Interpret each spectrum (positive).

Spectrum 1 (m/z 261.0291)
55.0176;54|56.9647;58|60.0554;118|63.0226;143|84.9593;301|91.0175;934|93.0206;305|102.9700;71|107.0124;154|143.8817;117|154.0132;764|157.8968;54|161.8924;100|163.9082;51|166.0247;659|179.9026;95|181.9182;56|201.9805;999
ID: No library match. Candidate ion formulas, none certain: C10H8F3N2OS+, score 0.68. The first would be C10H7F3N2OS as [M+H]+. Under C10H8F3N2OS+: fragments: 154.0132 C4H6F2NOS+, 63.0226 C5H3+, 55.0176 C3H3O+. tR 215 s.

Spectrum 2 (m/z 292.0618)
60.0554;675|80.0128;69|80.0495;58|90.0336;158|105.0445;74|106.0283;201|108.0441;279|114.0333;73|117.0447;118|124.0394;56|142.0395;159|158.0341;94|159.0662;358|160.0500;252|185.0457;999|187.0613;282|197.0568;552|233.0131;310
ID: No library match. No formula scored well. tR 314 s.

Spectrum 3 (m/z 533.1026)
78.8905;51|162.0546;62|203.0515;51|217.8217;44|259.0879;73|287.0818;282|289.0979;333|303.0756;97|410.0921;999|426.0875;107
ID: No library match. Candidate ion formulas, none certain: C21H22N2NaO13+, score 0.08. tR 280 s.

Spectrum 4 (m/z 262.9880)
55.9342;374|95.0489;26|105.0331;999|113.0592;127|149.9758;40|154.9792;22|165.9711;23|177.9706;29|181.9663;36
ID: Reads as inorganic or metal-containing ion. tR 324 s.

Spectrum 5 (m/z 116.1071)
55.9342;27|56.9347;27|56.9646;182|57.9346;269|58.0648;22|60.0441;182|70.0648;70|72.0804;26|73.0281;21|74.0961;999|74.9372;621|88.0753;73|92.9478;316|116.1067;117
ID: Ion formula C6H14NO+; adduct and structure open. Much of the strong signal is not assigned to this ion. tR 229 s.

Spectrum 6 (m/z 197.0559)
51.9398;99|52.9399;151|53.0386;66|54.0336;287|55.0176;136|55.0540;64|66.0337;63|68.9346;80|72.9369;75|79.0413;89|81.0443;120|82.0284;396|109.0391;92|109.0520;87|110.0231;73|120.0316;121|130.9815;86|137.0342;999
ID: Ion C8H9N2O4+, likely [M+H]+ of C8H8N2O4; structure open. tR 290 s.
Peaks:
- 53.0386 C4H5+ (loss of C4H4N2O4)
- 54.0336 C3H4N+ (loss of C5H5NO4)
- 55.0176 C3H3O+ (loss of C5H6N2O3)
- 55.0540 C4H7+ (loss of C4H2N2O4)
- 66.0337 C4H4N+ (loss of C4H5NO4)
- 81.0443 C4H5N2+ (loss of C4H4O4)
- 82.0284 C4H4NO+ (loss of C4H5NO3)
- 109.0391 C5H5N2O+ (loss of C3H4O3)
- 110.0231 C5H4NO2+ (loss of C3H5NO2)
- 120.0316 C6H4N2O+•
- 137.0342 C6H5N2O2+ (loss of C2H4O2)

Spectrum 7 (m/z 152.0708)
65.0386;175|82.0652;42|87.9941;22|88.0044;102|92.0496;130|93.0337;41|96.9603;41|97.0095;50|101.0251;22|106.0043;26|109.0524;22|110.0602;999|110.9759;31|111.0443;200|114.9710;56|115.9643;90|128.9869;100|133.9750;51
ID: [M+H]+ of C8H9NO2; probably Acetaminophen, CC(=O)Nc1ccc(O)cc1 or a near isomer. Class: Phenols. tR 213 s.
Peaks:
- 65.0386 C5H5+ (loss of C3H5NO2)
- 82.0652 C5H8N+ (loss of C3H2O2)
- 92.0496 C6H6N+ (loss of C2H4O2)
- 93.0337 C6H5O+ (loss of C2H5NO)
- 110.0602 C6H8NO+ (loss of C2H2O)
- 111.0443 C6H7O2+ (loss of C2H3N)
Chance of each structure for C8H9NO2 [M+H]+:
- Acetaminophen, CC(=O)Nc1ccc(O)cc1 46%
- something else 54%

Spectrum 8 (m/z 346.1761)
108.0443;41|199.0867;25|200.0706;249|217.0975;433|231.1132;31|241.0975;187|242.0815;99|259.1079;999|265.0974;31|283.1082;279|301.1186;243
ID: Tentative composition C18H24N3O4+. tR 215 s.
Peaks:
- 108.0443 C6H6NO+
- 200.0706 C12H10NO2+ (loss of C6H14N2O2)
- 217.0975 C12H13N2O2+ (loss of C6H11NO2)
- 241.0975 C14H13N2O2+ (loss of C4H11NO2)
- 242.0815 C14H12NO3+ (loss of C4H12N2O)
- 259.1079 C14H15N2O3+ (loss of C4H9NO)
- 283.1082 C16H15N2O3+ (loss of C2H9NO)
- 301.1186 C16H17N2O4+ (loss of C2H7N)

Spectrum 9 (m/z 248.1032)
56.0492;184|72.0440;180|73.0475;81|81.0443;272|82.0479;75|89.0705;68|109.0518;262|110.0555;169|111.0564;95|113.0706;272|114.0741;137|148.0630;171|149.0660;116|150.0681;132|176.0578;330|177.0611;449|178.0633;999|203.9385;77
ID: Ion C12H14N3O3+, likely [M+H]+ of C12H13N3O3; structure open. A better scan would help confirm this. tR 218 s.
Peaks:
- 56.0492 C3H6N+ (loss of C9H8N2O3)
- 72.0440 C3H6NO+ (loss of C9H8N2O2)
- 81.0443 C4H5N2+ (loss of C8H9NO3)
- 89.0705 C3H9N2O+ (loss of C9H5NO2)
- 109.0518 C6H7NO+•
- 113.0706 C5H9N2O+ (loss of C7H5NO2)
- 148.0630 C8H8N2O+•
- 150.0681 C9H10O2+•
- 176.0578 C9H8N2O2+•

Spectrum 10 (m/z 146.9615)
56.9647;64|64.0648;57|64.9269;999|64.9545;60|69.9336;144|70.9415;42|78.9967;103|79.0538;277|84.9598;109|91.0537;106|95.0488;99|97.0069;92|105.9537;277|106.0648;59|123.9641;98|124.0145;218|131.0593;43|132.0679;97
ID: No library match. No formula scored well. tR 261 s.

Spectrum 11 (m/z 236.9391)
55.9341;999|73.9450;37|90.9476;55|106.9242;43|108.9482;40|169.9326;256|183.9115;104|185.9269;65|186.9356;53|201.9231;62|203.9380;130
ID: Reads as inorganic or metal-containing ion. tR 284 s.

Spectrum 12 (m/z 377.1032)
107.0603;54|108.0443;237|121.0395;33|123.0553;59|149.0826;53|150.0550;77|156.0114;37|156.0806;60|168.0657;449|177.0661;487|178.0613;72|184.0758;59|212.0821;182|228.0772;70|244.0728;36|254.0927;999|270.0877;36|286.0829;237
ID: [M+H]+ of C15H16N6O4S; a weak lead is CC(=O)Nc1ccc(O)c(N=Nc2ccc(S(=O)(=O)N=C(N)N)cc2)c1 or something close to it. Class: Benzene and substituted derivatives. tR 328 s.
Peaks:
- 107.0603 C6H7N2+
- 108.0443 C6H6NO+
- 123.0553 C6H7N2O+
- 149.0826 C7H9N4+
- 150.0550 C8H8NO2+
- 156.0806 C11H10N+
- 168.0657 C8H10NO3+
- 177.0661 C9H9N2O2+
- 178.0613 C8H8N3O2+ (loss of C7H9N3O2S)
- 212.0821 C12H10N3O+ (loss of C3H7N3O3S)
- 254.0927 C14H12N3O2+ (loss of CH5N3O2S)
- 286.0829 C14H12N3O4+ (loss of CH5N3S)
Chance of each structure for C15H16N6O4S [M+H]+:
- CC(=O)Nc1ccc(O)c(N=Nc2ccc(S(=O)(=O)N=C(N)N)cc2)c1 14%
- CC(=O)Nc1cc(N=Nc2ccc(S(=O)(=O)N=C(N)N)cc2)ccc1O (in silico) 3%
- something else 83%

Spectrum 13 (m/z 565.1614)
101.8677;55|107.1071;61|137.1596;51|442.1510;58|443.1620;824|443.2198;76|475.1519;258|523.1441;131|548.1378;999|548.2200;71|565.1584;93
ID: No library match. Candidate ion formulas, none certain: C23H28F3N2O11+, score 0.20. tR 310 s.

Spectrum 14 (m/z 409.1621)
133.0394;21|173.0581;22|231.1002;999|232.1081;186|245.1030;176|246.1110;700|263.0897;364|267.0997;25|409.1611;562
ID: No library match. Candidate ion formulas, none certain: C19H25N2O8+, score 0.18. tR 342 s.

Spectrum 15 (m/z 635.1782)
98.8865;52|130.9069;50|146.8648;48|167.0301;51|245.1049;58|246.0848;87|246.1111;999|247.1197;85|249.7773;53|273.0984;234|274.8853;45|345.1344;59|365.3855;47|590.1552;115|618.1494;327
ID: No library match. Candidate ion formulas, none certain: C34H27N4O9+, score 0.22; C21H35N2O20+, score 0.17. Losses from the precursor: NH3 to 618.1494, CH3NO to 590.1552. tR 332 s.

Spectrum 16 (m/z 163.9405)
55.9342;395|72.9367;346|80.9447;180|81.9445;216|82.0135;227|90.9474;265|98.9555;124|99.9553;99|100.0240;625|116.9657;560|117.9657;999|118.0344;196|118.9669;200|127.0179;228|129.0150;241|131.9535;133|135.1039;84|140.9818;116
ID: Reads as inorganic or metal-containing ion. tR 234 s.

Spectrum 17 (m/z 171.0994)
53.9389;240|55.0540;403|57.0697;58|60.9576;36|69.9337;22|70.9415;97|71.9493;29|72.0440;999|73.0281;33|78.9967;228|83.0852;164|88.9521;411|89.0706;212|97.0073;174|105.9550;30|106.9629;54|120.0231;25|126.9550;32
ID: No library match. No formula scored well. tR 227 s.

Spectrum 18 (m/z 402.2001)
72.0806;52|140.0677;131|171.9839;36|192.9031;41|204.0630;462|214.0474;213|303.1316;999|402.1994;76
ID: [M+Na]+ of C19H29N3O5; a weak lead is Val-tyr-val, CC(C)C(N)C(=O)NC(Cc1ccc(O)cc1)C(=O)NC(C(=O)O)C(C)C or something close to it. tR 219 s.
Peaks:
- 72.0806 C4H10N+
- 140.0677 C5H11NNaO2+
- 204.0630 C9H11NNaO3+ (loss of C10H18N2O2)
- 214.0474 C10H9NNaO3+ (loss of C9H20N2O2)
- 402.1994 C19H29N3NaO5+ precursor
Chance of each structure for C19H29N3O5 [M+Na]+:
- Val-tyr-val, CC(C)C(N)C(=O)NC(Cc1ccc(O)cc1)C(=O)NC(C(=O)O)C(C)C 60%
- something else 40%

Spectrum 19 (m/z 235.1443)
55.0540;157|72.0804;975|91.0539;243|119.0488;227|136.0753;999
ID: [M+H]+ of C13H18N2O2; best candidate, uncertain: 2-amino-3-(4-hydroxyphenyl)-1-pyrrolidin-1-ylpropan-1-one, NC(Cc1ccc(O)cc1)C(=O)N1CCCC1. Class: Carboxylic acids and derivatives. tR 219 s.
Peaks:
- 55.0540 C4H7+ (loss of C9H12N2O2)
- 72.0804 C4H10N+ (loss of C9H9NO2)
- 91.0539 C7H7+ (loss of C6H12N2O2)
- 119.0488 C8H7O+ (loss of C5H12N2O)
- 136.0753 C8H10NO+ (loss of C5H9NO)
Chance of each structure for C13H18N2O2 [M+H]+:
- 2-amino-3-(4-hydroxyphenyl)-1-pyrrolidin-1-ylpropan-1-one, NC(Cc1ccc(O)cc1)C(=O)N1CCCC1 50%
- something else 50%

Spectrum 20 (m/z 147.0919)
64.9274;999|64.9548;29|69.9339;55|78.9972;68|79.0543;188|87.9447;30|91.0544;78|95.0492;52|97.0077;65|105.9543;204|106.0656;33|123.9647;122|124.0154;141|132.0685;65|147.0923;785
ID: Tentative composition C9H11N2+. This spectrum alone may not be enough to confirm it. Much of the strong signal is not assigned to this ion. tR 333 s.

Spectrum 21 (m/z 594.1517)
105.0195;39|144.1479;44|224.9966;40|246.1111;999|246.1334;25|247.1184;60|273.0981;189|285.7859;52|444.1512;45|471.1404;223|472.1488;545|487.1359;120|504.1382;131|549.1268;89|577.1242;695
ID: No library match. Candidate ion formulas, none certain: C32H24N3O9+, score 0.48. Losses from the precursor: NH3 to 577.1242. tR 276 s.

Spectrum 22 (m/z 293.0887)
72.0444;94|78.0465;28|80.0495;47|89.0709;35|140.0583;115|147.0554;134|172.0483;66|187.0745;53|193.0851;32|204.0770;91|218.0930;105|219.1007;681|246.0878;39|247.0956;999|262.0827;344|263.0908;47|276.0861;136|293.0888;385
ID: Ion C12H13N4O5+, likely [M+H]+ of C12H12N4O5; structure open. tR 250 s.

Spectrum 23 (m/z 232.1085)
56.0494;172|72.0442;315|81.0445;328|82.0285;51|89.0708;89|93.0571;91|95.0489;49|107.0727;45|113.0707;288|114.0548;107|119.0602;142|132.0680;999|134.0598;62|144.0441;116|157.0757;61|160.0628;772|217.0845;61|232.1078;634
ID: Ion C12H14N3O2+, likely [M+H]+ of C12H13N3O2; structure open. tR 238 s.
Peaks:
- 56.0494 C3H6N+ (loss of C9H8N2O2)
- 72.0442 C3H6NO+ (loss of C9H8N2O)
- 81.0445 C4H5N2+ (loss of C8H9NO2)
- 82.0285 C4H4NO+ (loss of C8H10N2O)
- 89.0708 C3H9N2O+ (loss of C9H5NO)
- 95.0489 C6H7O+ (loss of C6H7N3O)
- 113.0707 C5H9N2O+ (loss of C7H5NO)
- 114.0548 C5H8NO2+ (loss of C7H6N2)
- 119.0602 C7H7N2+ (loss of C5H7NO2)
- 132.0680 C8H8N2+•
- 134.0598 C8H8NO+ (loss of C4H6N2O)
- 144.0441 C9H6NO+ (loss of C3H8N2O)
- 157.0757 C10H9N2+ (loss of C2H5NO2)
- 160.0628 C9H8N2O+•
- 232.1078 C12H14N3O2+ precursor

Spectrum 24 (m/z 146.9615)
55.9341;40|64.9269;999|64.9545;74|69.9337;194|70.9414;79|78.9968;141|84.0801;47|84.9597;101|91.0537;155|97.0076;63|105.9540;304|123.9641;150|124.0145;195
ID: Reads as inorganic or metal-containing ion. tR 222 s.

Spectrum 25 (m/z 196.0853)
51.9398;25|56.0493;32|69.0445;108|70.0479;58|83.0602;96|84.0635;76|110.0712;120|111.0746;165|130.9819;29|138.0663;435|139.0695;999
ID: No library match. No formula scored well. tR 204 s.

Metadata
Method: Orbitrap ID-X, LC-MS/MS
Run type: standard
Dataset: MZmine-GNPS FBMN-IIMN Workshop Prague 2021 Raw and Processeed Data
